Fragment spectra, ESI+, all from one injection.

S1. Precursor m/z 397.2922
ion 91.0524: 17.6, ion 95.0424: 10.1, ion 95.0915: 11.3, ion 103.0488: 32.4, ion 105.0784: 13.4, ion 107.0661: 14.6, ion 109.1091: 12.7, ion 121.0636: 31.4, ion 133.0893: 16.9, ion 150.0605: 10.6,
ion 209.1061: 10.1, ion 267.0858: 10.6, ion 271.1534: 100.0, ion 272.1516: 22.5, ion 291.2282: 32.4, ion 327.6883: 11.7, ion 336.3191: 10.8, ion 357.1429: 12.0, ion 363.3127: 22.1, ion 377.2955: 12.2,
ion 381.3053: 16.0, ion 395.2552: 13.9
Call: Ion formula probably C23H41O5+. This ion alone may not settle the call. It comes off at 26.1 min.

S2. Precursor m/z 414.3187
ion 91.0495: 4.7, ion 93.0667: 2.0, ion 103.0499: 4.5, ion 105.0706: 1.6, ion 107.0561: 1.7, ion 117.0675: 1.4, ion 118.0765: 2.1, ion 119.0823: 2.0, ion 121.0627: 24.7 = C8H9O+, ion 122.0682: 2.4,
ion 133.0845: 9.2, ion 165.0911: 4.5 = C10H13O2+, ion 271.1534: 100.0 = C14H23O5+, ion 272.1559: 14.0, ion 273.1562: 1.9, ion 291.2308: 10.4, ion 292.2303: 2.2, ion 397.2904: 9.0 = C23H41O5+ (loss of NH3), ion 398.2959: 1.7
Call: Tentatively CCCCCCC(C)(C)c1ccc(OCCOCCOCCOCCO)cc1 or a related isomer (C23H40O5, [M+NH4]+). Estimated probability 0.51. It comes off at 26.1 min.
Chance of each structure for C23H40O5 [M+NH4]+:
CCCCCCC(C)(C)c1ccc(OCCOCCOCCOCCO)cc1 (0.41)
none of these (0.59)

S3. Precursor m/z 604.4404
ion 119.0862: 5.3 = C9H11+, ion 121.0625: 12.2 = C8H9O+, ion 133.0840: 7.3, ion 277.2112: 5.0, ion 291.2341: 6.2, ion 301.1354: 5.6, ion 305.2453: 20.4 = C20H33O2+, ion 306.2332: 5.1, ion 309.1859: 4.4, ion 317.2451: 6.0 = C21H33O2+,
ion 349.2668: 4.5, ion 399.2233: 5.2, ion 415.2668: 5.0 = C22H39O7+, ion 416.2530: 9.1, ion 447.2642: 20.2, ion 448.2525: 10.5 = C21H38NO9+, ion 586.4282: 4.3 = C32H60NO8+ (loss of H2O), ion 587.4139: 100.0 = C32H59O9+ (loss of NH3), ion 588.4173: 38.5, ion 589.4288: 6.9,
ion 601.4622: 4.3, ion 604.4359: 96.4 = C32H62NO9+ (precursor)
Call: Ion formula probably C32H62NO9+. Estimated probability 0.61. It comes off at 26.5 min.
Chance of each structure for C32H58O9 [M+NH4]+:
CCCCCCCCCCc1ccc(OCCOCCOCCOCCOCCOCCOCCOCCO)cc1 (in silico) (0.16)
none of these (0.84)

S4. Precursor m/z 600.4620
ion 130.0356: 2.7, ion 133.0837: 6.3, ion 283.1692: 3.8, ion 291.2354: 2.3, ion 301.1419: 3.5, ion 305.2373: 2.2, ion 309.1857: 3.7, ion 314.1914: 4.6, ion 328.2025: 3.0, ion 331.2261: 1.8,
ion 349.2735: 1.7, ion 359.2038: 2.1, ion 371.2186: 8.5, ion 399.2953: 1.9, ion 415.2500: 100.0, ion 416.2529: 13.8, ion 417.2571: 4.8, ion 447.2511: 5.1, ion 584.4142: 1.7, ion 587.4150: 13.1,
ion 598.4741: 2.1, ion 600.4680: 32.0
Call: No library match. Formula candidates: C37H62NO5+, score 0.60; C32H62N3O7+, score 0.10. Under C37H62NO5+: fragments: 415.2500 C25H35O5+, 371.2186 C23H31O4+. It comes off at 26.5 min.

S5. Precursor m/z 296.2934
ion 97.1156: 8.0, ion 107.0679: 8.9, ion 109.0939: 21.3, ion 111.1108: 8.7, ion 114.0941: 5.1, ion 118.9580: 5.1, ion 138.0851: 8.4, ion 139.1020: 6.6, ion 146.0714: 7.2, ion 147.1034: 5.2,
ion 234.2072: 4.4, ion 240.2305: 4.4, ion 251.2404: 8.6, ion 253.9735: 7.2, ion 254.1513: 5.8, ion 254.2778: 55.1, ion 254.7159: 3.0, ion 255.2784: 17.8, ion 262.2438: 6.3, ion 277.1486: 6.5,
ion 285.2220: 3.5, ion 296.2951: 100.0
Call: Ion formula probably C19H38NO+. This ion alone may not settle the call. It comes off at 26.6 min.

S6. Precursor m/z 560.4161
ion 121.0617: 7.1, ion 130.0428: 7.0, ion 133.0839: 9.4, ion 277.2186: 10.7, ion 287.2347: 5.2 = C20H31O+, ion 291.2287: 12.0 = C19H31O2+, ion 303.2339: 5.5 = C20H31O2+, ion 305.2458: 19.2 = C20H33O2+, ion 306.2490: 6.3, ion 315.1815: 6.7 = C16H27O6+,
ion 321.2423: 12.5, ion 349.2693: 11.7, ion 355.2123: 7.4, ion 359.2044: 5.1 = C18H31O7+, ion 371.2310: 4.7, ion 372.2267: 7.2, ion 403.2286: 56.1 = C20H35O8+, ion 404.2374: 13.5, ion 423.2903: 4.8 = C21H43O8+, ion 543.3816: 100.0 = C30H55O8+ (loss of NH3),
ion 544.3893: 25.9, ion 560.4106: 43.9 = C30H58NO8+ (precursor)
Call: C30H58NO8+; most likely C30H54O8 as [M+NH4]+. No structure assigned. Estimated probability 0.89. It comes off at 26.7 min.

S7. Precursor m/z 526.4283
ion 103.0387: 8.2 = C4H7O3+, ion 117.0822: 3.8, ion 130.0420: 4.9, ion 133.0991: 6.8 = C10H13+, ion 265.1653: 5.0 = C12H25O6+, ion 275.1271: 3.6, ion 283.1852: 3.9, ion 315.2827: 8.8, ion 327.1998: 97.4 = C14H31O8+, ion 328.1953: 11.4 = C13H30NO8+,
ion 341.1841: 7.7, ion 356.1356: 3.6, ion 410.3075: 3.6, ion 465.3579: 4.1, ion 475.3220: 3.8, ion 509.4046: 100.0 = C27H57O8+ (loss of NH3), ion 510.4042: 19.6, ion 511.3750: 3.6, ion 523.3599: 3.6, ion 523.5976: 3.7,
ion 524.2961: 6.0, ion 524.5143: 6.6
Call: C27H60NO8+; most likely C27H56O8 as [M+NH4]+. No structure assigned. This scan alone may not settle the call. Estimated probability 0.77. It comes off at 26.9 min.
Chance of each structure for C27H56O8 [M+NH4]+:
CCCCCCCCCCCCCOCCOCCOCCOCCOCCOCCOCCO (0.17)
CC(C)CCCCCCCCCCOCCOCCOCCOCCOCCOCCOCCO (0.06)
none of these (0.77)

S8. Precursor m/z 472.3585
ion 91.0486: 5.4, ion 98.9834: 7.2, ion 118.0737: 5.1, ion 119.0766: 9.6, ion 121.0665: 5.4, ion 133.0830: 7.6, ion 271.1462: 6.8, ion 291.2314: 25.1, ion 292.2314: 7.8, ion 299.2546: 36.2 = C18H35O3+,
ion 300.2607: 6.0, ion 305.2374: 8.9, ion 311.1895: 10.3, ion 315.1784: 100.0 = C16H27O6+, ion 316.1847: 17.9, ion 317.1785: 5.0, ion 329.1949: 14.6 = C17H29O6+, ion 330.1967: 5.2, ion 331.2532: 5.1, ion 437.3273: 6.7 = C26H45O5+ (loss of H2O + NH3),
ion 455.3358: 31.3 = C26H47O6+ (loss of NH3), ion 459.2868: 4.4
Call: C26H50NO6+; most likely C26H46O6 as [M+NH4]+. No structure assigned. Estimated probability 0.73. It comes off at 26.9 min.

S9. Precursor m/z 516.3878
ion 105.0661: 9.5, ion 121.0619: 15.4, ion 133.0883: 6.4, ion 261.2217: 7.4 = C18H29O+, ion 269.1790: 7.9, ion 277.2194: 9.0, ion 287.2313: 7.3, ion 291.2262: 39.2, ion 292.2268: 6.5, ion 305.2463: 29.8,
ion 311.1870: 7.8, ion 315.1810: 7.5 = C16H27O6+, ion 317.2414: 8.2, ion 335.2519: 14.5, ion 355.2087: 25.5, ion 359.2053: 100.0 = C18H31O7+, ion 360.2141: 15.6, ion 373.2170: 11.3 = C19H33O7+, ion 499.3582: 87.0 = C28H51O7+ (loss of NH3), ion 500.3669: 15.8,
ion 501.3637: 7.9, ion 516.3831: 8.6 = C28H54NO7+ (precursor)
Call: C28H54NO7+; most likely C28H50O7 as [M+NH4]+. No structure assigned. Estimated probability 0.82. It comes off at 27.0 min.
Chance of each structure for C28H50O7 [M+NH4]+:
CCCCCCCCCCc1ccc(OCCOCCOCCOCCOCCOCCO)cc1 (0.18)
none of these (0.82)

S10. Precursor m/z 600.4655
ion 111.1143: 1.9, ion 117.0887: 3.1, ion 133.0849: 16.0 = C6H13O3+, ion 257.2385: 2.8, ion 265.1656: 2.6, ion 283.1757: 3.0, ion 301.2705: 20.3 = C18H37O3+, ion 302.2746: 3.8, ion 309.1976: 3.8, ion 327.2021: 3.9,
ion 353.2113: 2.9, ion 371.2220: 3.9, ion 415.2534: 21.7 = C18H39O10+, ion 416.2574: 4.6, ion 451.3645: 2.6, ion 495.3935: 4.2, ion 539.4089: 5.7 = C28H59O9+ (loss of C2H7NO), ion 583.4404: 100.0 = C30H63O10+ (loss of NH3), ion 584.4421: 36.6, ion 585.4457: 7.4,
ion 587.4128: 3.3, ion 600.4662: 84.4 = C30H66NO10+ (precursor)
Call: Tentatively Polidocanol, CCCCCCCCCCCCOCCOCCOCCOCCOCCOCCOCCOCCOCCO or a related isomer (C30H62O10, [M+NH4]+). Estimated probability 0.55. It comes off at 27.0 min.
Chance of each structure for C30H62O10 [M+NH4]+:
Polidocanol, CCCCCCCCCCCCOCCOCCOCCOCCOCCOCCOCCOCCOCCO (0.55)
none of these (0.45)

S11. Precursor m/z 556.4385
ion 117.0868: 1.9, ion 133.0828: 16.1, ion 177.1127: 2.2, ion 257.2510: 3.4, ion 265.1629: 1.5, ion 283.1729: 4.2 = C12H27O7+, ion 301.2704: 23.5 = C18H37O3+, ion 302.2730: 3.7, ion 309.1866: 4.1, ion 327.1973: 6.5 = C14H31O8+,
ion 353.2145: 2.3, ion 363.3148: 1.6, ion 371.2244: 32.0 = C16H35O9+, ion 372.2278: 4.1, ion 407.3347: 2.3, ion 451.3639: 4.3 = C24H51O7+, ion 495.3846: 6.2 = C26H55O8+ (loss of C2H7NO), ion 539.4138: 100.0 = C28H59O9+ (loss of NH3), ion 540.4163: 25.2, ion 541.4146: 6.8,
ion 543.3849: 1.8, ion 556.4373: 38.0 = C28H62NO9+ (precursor)
Call: Tentatively Octaethylene glycol monododecyl ether, CCCCCCCCCCCCOCCOCCOCCOCCOCCOCCOCCOCCO or a related isomer (C28H58O9, [M+NH4]+). Estimated probability 0.69. It comes off at 27.1 min.
Chance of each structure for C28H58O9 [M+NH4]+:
Octaethylene glycol monododecyl ether, CCCCCCCCCCCCOCCOCCOCCOCCOCCOCCOCCOCCO (0.69)
none of these (0.31)

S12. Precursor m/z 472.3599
ion 91.0489: 10.5, ion 98.9812: 6.4, ion 105.0679: 10.3 = C8H9+, ion 121.0631: 18.4 = C8H9O+, ion 133.0849: 10.1, ion 271.1523: 5.6 = C14H23O5+, ion 287.2339: 8.9, ion 291.2302: 100.0, ion 292.2353: 14.7, ion 293.1832: 6.0,
ion 299.2546: 50.6 = C18H35O3+, ion 300.2621: 13.1, ion 305.2431: 10.5, ion 311.1841: 27.1, ion 312.1850: 4.9, ion 315.1789: 55.4 = C16H27O6+, ion 316.1761: 9.6 = C15H26NO6+, ion 329.1962: 20.7 = C17H29O6+, ion 331.2638: 5.3, ion 455.3364: 35.1 = C26H47O6+ (loss of NH3),
ion 456.3323: 9.9 = C25H46NO6+ (loss of CH4), ion 472.3532: 4.1
Call: C26H50NO6+; most likely C26H46O6 as [M+NH4]+. No structure assigned. Estimated probability 0.75. It comes off at 27.1 min.

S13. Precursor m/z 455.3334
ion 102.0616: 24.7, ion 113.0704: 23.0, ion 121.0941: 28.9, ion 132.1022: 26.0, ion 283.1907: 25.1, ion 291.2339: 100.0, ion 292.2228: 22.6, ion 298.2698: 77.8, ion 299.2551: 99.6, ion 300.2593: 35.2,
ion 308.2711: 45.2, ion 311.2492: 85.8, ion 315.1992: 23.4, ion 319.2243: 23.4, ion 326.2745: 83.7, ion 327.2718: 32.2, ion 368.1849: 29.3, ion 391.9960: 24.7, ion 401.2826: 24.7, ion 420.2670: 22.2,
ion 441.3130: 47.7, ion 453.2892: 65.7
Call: Ion formula probably C26H47O6+. This ion alone may not settle the call. Some main peaks are unassigned, so the spectrum may be mixed. It comes off at 27.1 min.

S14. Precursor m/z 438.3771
ion 95.0788: 1.8, ion 107.0680: 2.6, ion 111.1248: 2.1, ion 130.0740: 1.8, ion 133.0840: 21.4, ion 134.0827: 2.6, ion 177.1122: 2.7, ion 240.1562: 3.2, ion 264.0815: 2.2, ion 271.2648: 3.2,
ion 315.2863: 6.5, ion 324.0769: 2.4, ion 325.0889: 1.8, ion 335.1916: 1.7, ion 376.2019: 2.1, ion 377.3217: 3.4, ion 420.3348: 1.7, ion 420.8231: 1.9, ion 421.3505: 100.0 = C23H49O6+ (loss of NH3), ion 422.3472: 15.4 = C22H48NO6+ (loss of CH4),
ion 423.3400: 3.0, ion 436.2835: 3.4
Call: C23H52NO6+; most likely C23H48O6 as [M+NH4]+. No structure assigned. Likely class: Organooxygen compounds. This scan alone may not settle the call. Estimated probability 0.87. It comes off at 27.3 min.
Chance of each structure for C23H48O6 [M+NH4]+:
2-[2-[2-[2-(2-tridecoxyethoxy)ethoxy]ethoxy]ethoxy]ethanol, CCCCCCCCCCCCCOCCOCCOCCOCCOCCO (0.30)
none of these (0.70)

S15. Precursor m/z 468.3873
ion 89.0547: 2.1, ion 111.1147: 2.5, ion 113.1298: 1.1, ion 117.0874: 1.1, ion 127.1440: 1.6, ion 133.0841: 24.1, ion 177.1157: 1.5, ion 257.2455: 2.3, ion 283.1724: 54.8 = C12H27O7+, ion 284.1796: 5.7,
ion 285.1777: 1.0, ion 299.2577: 2.9, ion 301.2700: 12.4, ion 302.2701: 1.9, ion 363.3043: 5.6, ion 364.3123: 1.2, ion 407.3340: 7.8 = C22H47O6+ (loss of C2H7NO), ion 408.3423: 1.8, ion 451.3593: 100.0 = C24H51O7+ (loss of NH3), ion 452.3643: 22.3,
ion 453.3672: 4.3
Call: Tentatively Hexaethylene glycol monododecyl ether, CCCCCCCCCCCCOCCOCCOCCOCCOCCOCCO or a related isomer (C24H50O7, [M+NH4]+). Estimated probability 0.69. It comes off at 27.3 min.
Chance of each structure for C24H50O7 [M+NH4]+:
Hexaethylene glycol monododecyl ether, CCCCCCCCCCCCOCCOCCOCCOCCOCCOCCO (0.69)
none of these (0.31)

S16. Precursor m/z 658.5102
ion 133.0850: 3.6 = C6H13O3+, ion 265.1603: 2.8, ion 271.2590: 1.7, ion 309.1940: 1.9, ion 315.2882: 7.2 = C19H39O3+, ion 327.2026: 1.9, ion 339.2485: 3.8 = C20H35O4+, ion 340.2448: 1.8, ion 353.2097: 2.6, ion 371.2279: 2.2 = C16H35O9+,
ion 397.2382: 1.9, ion 399.2706: 1.7, ion 415.2574: 3.1, ion 441.2523: 1.8, ion 459.2800: 21.0 = C20H43O11+, ion 460.2788: 5.8, ion 553.4250: 2.0 = C29H61O9+, ion 597.4529: 1.8, ion 641.4797: 49.5 = C33H69O11+ (loss of NH3), ion 642.4849: 22.4,
ion 643.4710: 5.6, ion 658.5079: 100.0 = C33H72NO11+ (precursor)
Call: Tentatively C13-Alcohol-10-ethoxylate, CCCCCCCCCCCCCOCCOCCOCCOCCOCCOCCOCCOCCOCCOCCO or a related isomer (C33H68O11, [M+NH4]+). Estimated probability 0.50. It comes off at 27.3 min.
Chance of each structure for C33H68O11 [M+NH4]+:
C13-Alcohol-10-ethoxylate, CCCCCCCCCCCCCOCCOCCOCCOCCOCCOCCOCCOCCOCCOCCO (0.29)
CC(C)CCCCCCCCCCOCCOCCOCCOCCOCCOCCOCCOCCOCCOCCO (0.05)
none of these (0.66)

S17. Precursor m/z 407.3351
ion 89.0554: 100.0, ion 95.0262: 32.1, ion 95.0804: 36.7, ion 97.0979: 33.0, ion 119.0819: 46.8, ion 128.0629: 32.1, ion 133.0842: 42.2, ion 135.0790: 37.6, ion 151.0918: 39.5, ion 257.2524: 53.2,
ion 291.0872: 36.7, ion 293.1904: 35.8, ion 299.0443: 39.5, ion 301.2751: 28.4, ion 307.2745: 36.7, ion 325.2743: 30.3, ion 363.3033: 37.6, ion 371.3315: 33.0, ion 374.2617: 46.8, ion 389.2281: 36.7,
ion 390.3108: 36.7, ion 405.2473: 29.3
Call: The ion is C22H47O6+. This ion alone may not settle the call. Some main peaks are unassigned, so the spectrum may be mixed. It comes off at 27.4 min.

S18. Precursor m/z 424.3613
ion 89.0542: 4.4, ion 97.0974: 1.8, ion 107.0693: 1.0, ion 111.1160: 3.2, ion 113.1287: 1.2, ion 117.0882: 2.5, ion 133.0849: 42.8, ion 134.0872: 2.7, ion 151.0941: 2.0, ion 169.1916: 1.4,
ion 177.1108: 2.6, ion 239.1509: 2.5, ion 257.2487: 2.3, ion 301.2733: 6.6, ion 302.2758: 1.7, ion 319.2862: 2.2, ion 363.3094: 7.4 = C20H43O5+ (loss of C2H7NO), ion 364.3115: 1.5, ion 407.3351: 100.0 = C22H47O6+ (loss of NH3), ion 408.3363: 20.3,
ion 409.3432: 3.2
Call: Tentatively Laureth-5, CCCCCCCCCCCCOCCOCCOCCOCCOCCO or a related isomer (C22H46O6, [M+NH4]+). Estimated probability 0.66. It comes off at 27.4 min.
Chance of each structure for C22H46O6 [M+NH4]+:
Laureth-5, CCCCCCCCCCCCOCCOCCOCCOCCOCCO (0.66)
CC(C)CCCCCCCCCOCCOCCOCCOCCOCCO (0.04)
CCCCCC(C)CCCCCOCCOCCOCCOCCOCCO (0.03)
CCCCCCC(C)CCCCOCCOCCOCCOCCOCCO (0.03)
none of these (0.24)

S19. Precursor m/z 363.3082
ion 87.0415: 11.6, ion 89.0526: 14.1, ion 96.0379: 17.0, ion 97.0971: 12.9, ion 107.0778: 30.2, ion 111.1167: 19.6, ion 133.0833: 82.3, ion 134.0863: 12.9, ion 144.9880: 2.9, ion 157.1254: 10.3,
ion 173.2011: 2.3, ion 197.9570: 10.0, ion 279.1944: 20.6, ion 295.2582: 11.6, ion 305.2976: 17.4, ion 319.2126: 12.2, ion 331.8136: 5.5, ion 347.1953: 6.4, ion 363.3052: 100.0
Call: Ion formula probably C20H43O5+. This ion alone may not settle the call. Some main peaks are unassigned, so the spectrum may be mixed. It comes off at 27.4 min.

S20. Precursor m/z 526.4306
ion 89.0539: 1.3, ion 133.0863: 11.6, ion 283.1758: 7.9 = C12H27O7+, ion 284.1811: 1.3, ion 309.1784: 1.9, ion 315.2889: 5.4, ion 316.2912: 1.1, ion 327.2025: 100.0 = C14H31O8+, ion 328.2000: 11.9, ion 329.1971: 1.1,
ion 421.3454: 1.7, ion 465.3793: 1.3, ion 509.4040: 47.9 = C27H57O8+ (loss of NH3), ion 510.4062: 13.3, ion 511.4127: 2.2, ion 526.4320: 11.6 = C27H60NO8+ (precursor)
Call: C27H60NO8+; most likely C27H56O8 as [M+NH4]+. No structure assigned. Estimated probability 0.85. It comes off at 27.6 min.
Chance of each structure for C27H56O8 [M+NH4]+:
CCCCCCCCCCCCCOCCOCCOCCOCCOCCOCCOCCO (0.13)
CC(C)CCCCCCCCCCOCCOCCOCCOCCOCCOCCOCCO (0.08)
none of these (0.79)

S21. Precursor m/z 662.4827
ion 121.0622: 9.1, ion 273.2182: 3.3 = C19H29O+, ion 279.1551: 3.3 = C16H23O4+, ion 291.2281: 16.3 = C19H31O2+, ion 292.2363: 3.3, ion 299.1809: 4.0, ion 317.2430: 5.3 = C21H33O2+, ion 333.2348: 3.3, ion 334.2631: 4.0, ion 335.2500: 13.8,
ion 336.2585: 3.2, ion 350.3024: 5.1 = C22H40NO2+, ion 443.2604: 8.9, ion 569.4059: 22.2 = C32H57O8+ (loss of C3H11NO2), ion 570.4019: 11.1, ion 584.4604: 5.8, ion 643.3771: 3.3, ion 645.4529: 37.9 = C35H65O10+ (loss of NH3), ion 646.4569: 13.1, ion 659.5239: 3.7,
ion 660.5076: 3.3, ion 662.4789: 100.0 = C35H68NO10+ (precursor)
Call: Ion formula probably C35H68NO10+. Estimated probability 0.82. It comes off at 27.7 min.

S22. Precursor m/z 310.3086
ion 107.0636: 1.5, ion 107.1246: 3.1, ion 111.1188: 2.2, ion 119.0769: 2.1, ion 131.0701: 1.6, ion 132.9606: 2.0, ion 149.0273: 2.2, ion 150.1175: 2.0, ion 157.1723: 1.6, ion 231.1839: 1.9,
ion 252.2614: 3.9, ion 261.0342: 1.9, ion 267.0653: 1.9, ion 267.8913: 1.4, ion 268.2969: 94.5 = C18H38N+ (loss of C2H2O), ion 269.2984: 15.0, ion 277.2139: 1.4, ion 278.2041: 2.5, ion 280.7996: 1.1, ion 282.0760: 1.4,
ion 294.2603: 1.8, ion 310.3063: 100.0 = C20H40NO+ (precursor)
Call: Ion formula probably C20H40NO+. This ion alone may not settle the call. Estimated probability 0.61. It comes off at 27.9 min.

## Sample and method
Species: Bacteria (unidentified marine isolate)
MS platform: micrOTOF-Q II
Study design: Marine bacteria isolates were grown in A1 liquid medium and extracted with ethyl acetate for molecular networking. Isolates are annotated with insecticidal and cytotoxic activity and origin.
Insecticidal activity class: C
Method: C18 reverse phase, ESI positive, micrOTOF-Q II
Medium: A1 liquid medium
Extract: ethyl acetate
Material: bacterial culture extract
Dataset: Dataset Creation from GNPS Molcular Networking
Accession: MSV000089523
